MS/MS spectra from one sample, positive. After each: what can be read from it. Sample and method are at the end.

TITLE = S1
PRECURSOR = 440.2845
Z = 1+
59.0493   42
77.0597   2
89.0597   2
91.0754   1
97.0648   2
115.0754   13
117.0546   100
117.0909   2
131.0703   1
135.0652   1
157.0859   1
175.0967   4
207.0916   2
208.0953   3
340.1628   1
Ion C20H42NO9+, likely [M+NH4]+ of C20H38O9; structure open. (p = 0.85). tR 15.9 min.
Annotated peaks: m/z 59.0493 C3H7O+; m/z 115.0754 C6H11O2+; m/z 117.0546 C5H9O3+

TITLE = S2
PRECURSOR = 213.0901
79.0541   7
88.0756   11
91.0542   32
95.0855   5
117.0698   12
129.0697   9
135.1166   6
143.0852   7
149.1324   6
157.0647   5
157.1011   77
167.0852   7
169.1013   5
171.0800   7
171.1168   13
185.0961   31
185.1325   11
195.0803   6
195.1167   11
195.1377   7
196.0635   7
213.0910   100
Ion C14H13O2+, likely [M+H]+ of C14H12O2; structure open. (p = 0.75). tR 16.0 min.
Annotated peaks: m/z 79.0541 C6H7+; m/z 91.0542 C7H7+; m/z 117.0698 C9H9+ (C5H4O2 lost); m/z 129.0697 C10H9+ (C4H4O2 lost); m/z 143.0852 C11H11+ (C3H2O2 lost); m/z 157.0647 C11H9O+ (C3H4O lost); m/z 157.1011 C12H13+ (C2O2 lost); m/z 167.0852 C13H11+ (CH2O2 lost); m/z 169.1013 C13H13+ (CO2 lost); m/z 171.0800 C12H11O+ (C2H2O lost); m/z 185.0961 C13H13O+ (CO lost); m/z 195.0803 C14H11O+ (H2O lost); m/z 213.0910 C14H13O2+ precursor

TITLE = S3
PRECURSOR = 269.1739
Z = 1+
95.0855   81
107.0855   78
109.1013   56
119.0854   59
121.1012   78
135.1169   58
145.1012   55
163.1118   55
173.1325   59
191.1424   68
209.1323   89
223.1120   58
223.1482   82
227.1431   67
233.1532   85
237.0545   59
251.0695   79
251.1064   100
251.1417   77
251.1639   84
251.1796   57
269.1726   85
The ion is C15H25O4+. (p = 0.99). tR 16.1 min.
Annotated peaks: m/z 95.0855 C7H11+; m/z 107.0855 C8H11+; m/z 109.1013 C8H13+; m/z 119.0854 C9H11+; m/z 121.1012 C9H13+; m/z 135.1169 C10H15+; m/z 145.1012 C11H13+; m/z 163.1118 C11H15O+; m/z 173.1325 C13H17+ (C2H8O4 lost); m/z 191.1424 C13H19O+ (C2H6O3 lost); m/z 233.1532 C15H21O2+ (2 H2O lost); m/z 251.1639 C15H23O3+ (H2O lost); m/z 269.1726 C15H25O4+ precursor
Possible structures for C15H24O4 [M+H]+ (probability): CC1CCC2C(C)(C)OC3OC4(C)CCC1C32OO4, p=0.09; Deoxydihydro-artemisinin, CC1CCC2C(C)C(O)OC3OC4(C)CCC1C32O4, p=0.06; not listed, p=0.85

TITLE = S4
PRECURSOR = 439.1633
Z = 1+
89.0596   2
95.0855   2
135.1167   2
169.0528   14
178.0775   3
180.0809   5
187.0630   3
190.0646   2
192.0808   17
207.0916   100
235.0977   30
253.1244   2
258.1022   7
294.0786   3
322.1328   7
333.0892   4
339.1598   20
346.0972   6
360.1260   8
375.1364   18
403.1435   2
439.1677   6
Ion C22H24ClN6O2+, likely [M+H]+ of C22H23ClN6O2; structure open. (p = 0.98). tR 15.9 min.
Annotated peaks: m/z 169.0528 C8H10ClN2+; m/z 180.0809 C13H10N+; m/z 192.0808 C14H10N+; m/z 207.0916 C14H11N2+; m/z 235.0977 C14H11N4+; m/z 258.1022 C17H12N3+; m/z 322.1328 C16H21ClN3O2+; m/z 333.0892 C19H14ClN4+; m/z 439.1677 C22H24ClN6O2+ precursor
Possible structures for C22H23ClN6O2 [M+H]+ (probability): CCCC(O)c1nc(Cl)c(CO)n1Cc1ccc(-c2ccccc2-c2nn[nH]n2)cc1, p=0.16; CC(O)CCc1nc(Cl)c(CO)n1Cc1ccc(-c2ccccc2-c2nn[nH]n2)cc1, p=0.14; not listed, p=0.70

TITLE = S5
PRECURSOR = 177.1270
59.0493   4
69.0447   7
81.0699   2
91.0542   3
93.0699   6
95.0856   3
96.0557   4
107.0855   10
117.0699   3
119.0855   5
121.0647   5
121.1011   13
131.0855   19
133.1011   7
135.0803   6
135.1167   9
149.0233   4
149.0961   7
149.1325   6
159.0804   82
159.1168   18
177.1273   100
The ion is C12H17O+. tR 15.9 min.

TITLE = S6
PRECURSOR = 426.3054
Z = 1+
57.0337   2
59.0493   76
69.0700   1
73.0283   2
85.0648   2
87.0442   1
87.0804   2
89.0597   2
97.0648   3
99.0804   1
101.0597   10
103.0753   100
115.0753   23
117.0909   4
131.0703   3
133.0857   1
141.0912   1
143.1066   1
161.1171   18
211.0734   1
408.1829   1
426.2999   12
Ion C20H44NO8+, likely [M+NH4]+ of C20H40O8; structure open. (p = 0.82). tR 15.9 min.
Annotated peaks: m/z 59.0493 C3H7O+; m/z 101.0597 C5H9O2+; m/z 103.0753 C5H11O2+; m/z 115.0753 C6H11O2+; m/z 117.0909 C6H13O2+; m/z 161.1171 C8H17O3+

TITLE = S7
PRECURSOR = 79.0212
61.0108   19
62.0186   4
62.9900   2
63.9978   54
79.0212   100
Dimethyl sulfoxide, C[S+](C)[O-]; C2H6OS, [M+H]+. No standard was run. (p = 0.90). tR 15.9 min.
Annotated peaks: m/z 61.0108 C2H5S+ (H2O lost); m/z 79.0212 C2H7OS+ precursor
Possible structures for C2H6OS [M+H]+ (probability): Dimethyl sulfoxide, C[S+](C)[O-], p=0.90; not listed, p=0.10

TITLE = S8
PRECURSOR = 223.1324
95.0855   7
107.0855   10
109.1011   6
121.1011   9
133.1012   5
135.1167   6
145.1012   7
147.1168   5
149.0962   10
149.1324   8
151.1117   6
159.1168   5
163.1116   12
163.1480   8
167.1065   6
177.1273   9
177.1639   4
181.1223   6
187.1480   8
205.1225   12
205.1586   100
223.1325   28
The ion is C13H19O3+. tR 15.9 min.

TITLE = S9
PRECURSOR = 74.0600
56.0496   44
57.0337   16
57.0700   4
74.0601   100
Ion C3H8NO+, likely [M+H]+ of C3H7NO; structure open. (p = 0.92). tR 15.9 min.
Annotated peaks: m/z 56.0496 C3H6N+ (H2O lost); m/z 57.0337 C3H5O+ (NH3 lost); m/z 74.0601 C3H8NO+ precursor
Possible structures for C3H7NO [M+H]+ (probability): Aminoacetone, CC(=O)CN, p=0.32; not listed, p=0.68

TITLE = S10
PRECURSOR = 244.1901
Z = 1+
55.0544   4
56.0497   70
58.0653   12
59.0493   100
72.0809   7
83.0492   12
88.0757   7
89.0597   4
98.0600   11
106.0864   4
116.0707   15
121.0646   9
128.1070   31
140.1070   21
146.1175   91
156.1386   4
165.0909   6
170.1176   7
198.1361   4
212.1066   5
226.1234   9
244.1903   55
[M+H]+ of C13H25NO3; best candidate, uncertain: CC(C)(O)CON1C(C)(C)CC(=O)CC1(C)C. (p = 0.62). tR 16.1 min.
Annotated peaks: m/z 56.0497 C3H6N+; m/z 58.0653 C3H8N+; m/z 59.0493 C3H7O+; m/z 72.0809 C4H10N+; m/z 83.0492 C5H7O+; m/z 88.0757 C4H10NO+; m/z 98.0600 C5H8NO+; m/z 116.0707 C5H10NO2+; m/z 121.0646 C8H9O+; m/z 128.1070 C7H14NO+; m/z 140.1070 C8H14NO+; m/z 146.1175 C7H16NO2+ (C6H10O lost); m/z 156.1386 C9H18NO+ (C4H8O2 lost); m/z 170.1176 C9H16NO2+ (C4H10O lost); m/z 244.1903 C13H26NO3+ precursor
Possible structures for C13H25NO3 [M+H]+ (probability): CC(C)(O)CON1C(C)(C)CC(=O)CC1(C)C, p=0.62; CC(C)(O)CON1CCC(=O)C(C)(C)C1(C)C, p=0.07; not listed, p=0.31

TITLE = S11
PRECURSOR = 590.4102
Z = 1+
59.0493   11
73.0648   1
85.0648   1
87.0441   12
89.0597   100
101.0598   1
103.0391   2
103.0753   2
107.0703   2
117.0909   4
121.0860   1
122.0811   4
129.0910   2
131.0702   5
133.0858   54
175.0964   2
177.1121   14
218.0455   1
Ion C27H60NO12+, likely [M+NH4]+ of C27H56O12; structure open. (p = 0.76). tR 16.1 min.
Annotated peaks: m/z 59.0493 C3H7O+; m/z 87.0441 C4H7O2+; m/z 89.0597 C4H9O2+; m/z 117.0909 C6H13O2+; m/z 131.0702 C6H11O3+; m/z 133.0858 C6H13O3+; m/z 177.1121 C8H17O4+
Possible structures for C27H56O12 [M+NH4]+ (probability): CC(CO)OCC(C)OCC(C)OCC(C)OCC(C)OCCOCCOCCOCCOCCOCCO (in silico), p=0.13; CCC(C)COCCOCCOCCOCCOCCOCCOCCOCCOCCOCCOCCO, p=0.07; CCCCCOCCOCCOCCOCCOCCOCCOCCOCCOCCOCCOCCO, p=0.03; not listed, p=0.77

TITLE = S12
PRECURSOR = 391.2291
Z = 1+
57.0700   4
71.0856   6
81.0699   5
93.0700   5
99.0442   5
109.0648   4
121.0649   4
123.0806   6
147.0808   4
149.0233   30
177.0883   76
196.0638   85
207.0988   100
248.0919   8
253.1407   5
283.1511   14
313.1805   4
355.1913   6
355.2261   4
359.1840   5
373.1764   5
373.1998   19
Likely Hexa(methoxymethyl)melamine, COCN(COC)c1nc(N(COC)COC)nc(N(COC)COC)n1 or a close isomer (C15H30N6O6, [M+H]+). (p = 0.79). tR 15.9 min.
Annotated peaks: m/z 57.0700 C4H9+; m/z 71.0856 C5H11+; m/z 81.0699 C6H9+; m/z 93.0700 C7H9+; m/z 99.0442 C5H7O2+; m/z 109.0648 C7H9O+; m/z 121.0649 C8H9O+; m/z 123.0806 C8H11O+; m/z 147.0808 C10H11O+; m/z 149.0233 C8H5O3+; m/z 177.0883 C7H9N6+; m/z 196.0638 C12H8N2O+•; m/z 207.0988 C8H11N6O+; m/z 253.1407 C9H21N2O6+; m/z 283.1511 C13H21N3O4+•
Possible structures for C15H30N6O6 [M+H]+ (probability): Hexa(methoxymethyl)melamine, COCN(COC)c1nc(N(COC)COC)nc(N(COC)COC)n1, p=0.40; not listed, p=0.60

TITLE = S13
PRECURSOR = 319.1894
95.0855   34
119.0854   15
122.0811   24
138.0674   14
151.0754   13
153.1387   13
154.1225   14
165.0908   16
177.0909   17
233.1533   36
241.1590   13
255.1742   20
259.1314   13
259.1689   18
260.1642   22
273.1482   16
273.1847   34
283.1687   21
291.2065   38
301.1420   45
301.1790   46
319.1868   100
Neutral losses: H2O to 301.1790, 2 H2O to 283.1687, CH2O2 to 273.1847, CH2O2 + H2O to 255.1742. Fragments with one fitting formula: 153.1387 C9H17N2+, 119.0854 C9H11+, 95.0855 C7H11+. tR 16.0 min.

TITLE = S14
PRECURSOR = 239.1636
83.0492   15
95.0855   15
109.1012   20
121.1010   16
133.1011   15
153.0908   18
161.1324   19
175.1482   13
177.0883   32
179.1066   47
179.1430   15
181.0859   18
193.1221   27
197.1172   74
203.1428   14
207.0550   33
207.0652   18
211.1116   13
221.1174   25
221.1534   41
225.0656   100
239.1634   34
Ion C14H23O3+, likely [M+H]+ of C14H22O3; structure open. (p = 0.82). tR 15.9 min.
Annotated peaks: m/z 83.0492 C5H7O+; m/z 95.0855 C7H11+; m/z 109.1012 C8H13+; m/z 121.1010 C9H13+; m/z 133.1011 C10H13+; m/z 153.0908 C9H13O2+ (C5H10O lost); m/z 161.1324 C12H17+ (C2H6O3 lost); m/z 175.1482 C13H19+ (CH2O2 + H2O lost); m/z 179.1066 C11H15O2+ (C3H8O lost); m/z 179.1430 C12H19O+ (C2H4O2 lost); m/z 181.0859 C10H13O3+ (C4H10 lost); m/z 193.1221 C12H17O2+ (C2H6O lost); m/z 197.1172 C11H17O3+ (C3H6 lost); m/z 203.1428 C14H19O+ (2 H2O lost); m/z 221.1534 C14H21O2+ (H2O lost); m/z 239.1634 C14H23O3+ precursor

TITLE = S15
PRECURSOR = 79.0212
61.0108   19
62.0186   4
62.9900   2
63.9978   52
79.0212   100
Dimethyl sulfoxide, C[S+](C)[O-]; C2H6OS, [M+H]+. No standard was run. (p = 0.90). tR 16.1 min.
Annotated peaks: m/z 61.0108 C2H5S+ (H2O lost); m/z 79.0212 C2H7OS+ precursor
Possible structures for C2H6OS [M+H]+ (probability): Dimethyl sulfoxide, C[S+](C)[O-], p=0.90; not listed, p=0.10

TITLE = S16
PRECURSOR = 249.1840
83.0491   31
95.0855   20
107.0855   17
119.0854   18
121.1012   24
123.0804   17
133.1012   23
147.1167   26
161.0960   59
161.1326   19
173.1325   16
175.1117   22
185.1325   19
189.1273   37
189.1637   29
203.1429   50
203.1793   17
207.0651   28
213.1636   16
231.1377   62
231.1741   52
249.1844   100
The ion is C16H25O2+. (p = 1.00). tR 16.0 min.
Annotated peaks: m/z 83.0491 C5H7O+; m/z 95.0855 C7H11+; m/z 107.0855 C8H11+; m/z 119.0854 C9H11+; m/z 121.1012 C9H13+; m/z 123.0804 C8H11O+; m/z 133.1012 C10H13+; m/z 147.1167 C11H15+; m/z 161.0960 C11H13O+ (C5H12O lost); m/z 161.1326 C12H17+ (C4H8O2 lost); m/z 173.1325 C13H17+ (C3H8O2 lost); m/z 175.1117 C12H15O+ (C4H10O lost); m/z 185.1325 C14H17+ (C2H8O2 lost); m/z 189.1273 C13H17O+ (C3H8O lost); m/z 189.1637 C14H21+ (C2H4O2 lost); m/z 203.1429 C14H19O+ (C2H6O lost); m/z 203.1793 C15H23+ (CH2O2 lost); m/z 213.1636 C16H21+ (2 H2O lost); m/z 231.1741 C16H23O+ (H2O lost); m/z 249.1844 C16H25O2+ precursor

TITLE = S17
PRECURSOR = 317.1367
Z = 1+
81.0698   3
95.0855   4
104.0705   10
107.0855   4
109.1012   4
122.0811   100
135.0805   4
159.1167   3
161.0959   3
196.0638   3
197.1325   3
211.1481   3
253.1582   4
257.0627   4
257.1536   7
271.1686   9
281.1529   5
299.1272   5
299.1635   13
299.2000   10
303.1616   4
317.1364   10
Tentative composition C16H22NaO5+. This ion alone may not settle the call. Some main peaks are unassigned, so the spectrum may be mixed. tR 16.0 min.

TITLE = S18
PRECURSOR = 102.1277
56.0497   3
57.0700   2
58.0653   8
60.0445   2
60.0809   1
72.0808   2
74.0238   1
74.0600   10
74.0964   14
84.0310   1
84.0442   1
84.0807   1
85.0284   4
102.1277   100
[M+H]+ of C6H15N; best candidate, uncertain: Triethylamine, CCN(CC)CC. Likely class: Organonitrogen compounds. (p = 0.56). tR 16.0 min.
Annotated peaks: m/z 57.0700 C4H9+ (C2H7N lost); m/z 58.0653 C3H8N+ (C3H8 lost); m/z 60.0809 C3H10N+ (C3H6 lost); m/z 72.0808 C4H10N+ (C2H6 lost); m/z 74.0964 C4H12N+ (C2H4 lost); m/z 102.1277 C6H16N+ precursor
Possible structures for C6H15N [M+H]+ (probability): Triethylamine, CCN(CC)CC, p=0.56; not listed, p=0.44

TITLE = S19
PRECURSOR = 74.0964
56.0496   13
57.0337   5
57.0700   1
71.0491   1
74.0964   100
Tentative composition C4H12N+. May be an in-source fragment. tR 16.0 min.

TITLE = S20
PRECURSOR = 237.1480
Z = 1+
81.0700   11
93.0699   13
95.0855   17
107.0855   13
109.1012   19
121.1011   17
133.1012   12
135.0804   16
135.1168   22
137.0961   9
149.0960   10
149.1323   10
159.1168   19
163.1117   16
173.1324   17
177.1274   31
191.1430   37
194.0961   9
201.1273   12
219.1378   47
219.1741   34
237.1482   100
Ion C14H21O3+, likely [M+H]+ of C14H20O3; structure open. (p = 0.77). tR 16.0 min.
Annotated peaks: m/z 81.0700 C6H9+; m/z 93.0699 C7H9+; m/z 95.0855 C7H11+; m/z 107.0855 C8H11+; m/z 109.1012 C8H13+; m/z 121.1011 C9H13+; m/z 133.1012 C10H13+; m/z 135.0804 C9H11O+; m/z 135.1168 C10H15+; m/z 137.0961 C9H13O+; m/z 149.0960 C10H13O+ (C4H8O2 lost); m/z 149.1323 C11H17+ (C3H4O3 lost); m/z 159.1168 C12H15+ (C2H6O3 lost); m/z 163.1117 C11H15O+ (C3H6O2 lost); m/z 173.1324 C13H17+ (CH2O2 + H2O lost); m/z 177.1274 C12H17O+ (C2H4O2 lost); m/z 191.1430 C13H19O+ (CH2O2 lost); m/z 201.1273 C14H17O+ (2 H2O lost); m/z 219.1378 C14H19O2+ (H2O lost); m/z 237.1482 C14H21O3+ precursor

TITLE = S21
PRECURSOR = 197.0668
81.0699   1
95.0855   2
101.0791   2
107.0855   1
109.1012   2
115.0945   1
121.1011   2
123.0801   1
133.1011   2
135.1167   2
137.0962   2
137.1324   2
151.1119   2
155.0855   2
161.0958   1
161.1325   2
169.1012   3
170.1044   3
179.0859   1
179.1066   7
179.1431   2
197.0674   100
Fragments with one fitting formula: 81.0699 C6H9+. tR 16.0 min.

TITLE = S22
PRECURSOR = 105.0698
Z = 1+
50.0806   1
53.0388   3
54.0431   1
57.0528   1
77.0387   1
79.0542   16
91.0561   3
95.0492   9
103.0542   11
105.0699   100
The ion is C8H9+. tR 16.0 min.

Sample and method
Instrument: Q Exactive HF
This injection: method: LC-HRMS Q Exactive HF, positive mode; extract: solid-phase extraction (HLB disk), acetonitrile/water 10:90; material: river surface water; setting: river, Luxembourg monitoring
Dataset: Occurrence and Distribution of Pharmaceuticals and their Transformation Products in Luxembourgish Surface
